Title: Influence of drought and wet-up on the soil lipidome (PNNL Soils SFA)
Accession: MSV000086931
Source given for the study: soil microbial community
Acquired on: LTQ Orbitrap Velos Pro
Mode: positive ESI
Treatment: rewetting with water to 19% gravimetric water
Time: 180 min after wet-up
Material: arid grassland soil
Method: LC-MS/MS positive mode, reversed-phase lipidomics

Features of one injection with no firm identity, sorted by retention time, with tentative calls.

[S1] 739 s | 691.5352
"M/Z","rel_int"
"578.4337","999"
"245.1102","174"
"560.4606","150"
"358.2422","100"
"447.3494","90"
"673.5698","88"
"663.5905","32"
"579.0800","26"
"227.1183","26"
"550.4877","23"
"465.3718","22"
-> Likely inorganic or metal-containing ion. This scan alone may not settle the call. (p = 0.76)

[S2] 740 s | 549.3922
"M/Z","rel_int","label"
"357.2051","999","C22H29O4+"
"291.1583","300","C17H23O4+"
"341.2104","253","C22H29O3+"
"425.2675","173","C27H37O4+"
"481.3307","153","C31H45O4+ (loss of C5H8)"
"235.0960","109","C13H15O4+"
"413.2679","98","C26H37O4+"
"285.1478","94","C18H21O3+"
"135.1166","47","C10H15+"
"219.1011","43","C13H15O3+"
"411.2524","42","C26H35O4+"
"407.2570","40","C27H35O3+"
"289.1425","37",""
"549.3945","31","C36H53O4+ (precursor)"
"339.1945","29",""
"359.2208","29",""
"273.1479","27",""
"465.3359","26",""
"345.2052","24",""
"275.1638","22",""
"463.3217","21",""
"409.2727","21",""
"237.1116","21",""
"531.3824","21",""
-> Best ion formula, uncertain: C36H53O4+. Class: Prenol lipids. (p = 0.79)

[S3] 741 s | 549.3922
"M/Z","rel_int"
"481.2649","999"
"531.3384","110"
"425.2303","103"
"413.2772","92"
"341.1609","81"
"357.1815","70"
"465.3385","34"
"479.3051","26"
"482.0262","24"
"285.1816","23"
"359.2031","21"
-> Best ion formula, uncertain: C36H53O4+. This scan alone may not settle the call. Much of the strong signal is not assigned to this ion.
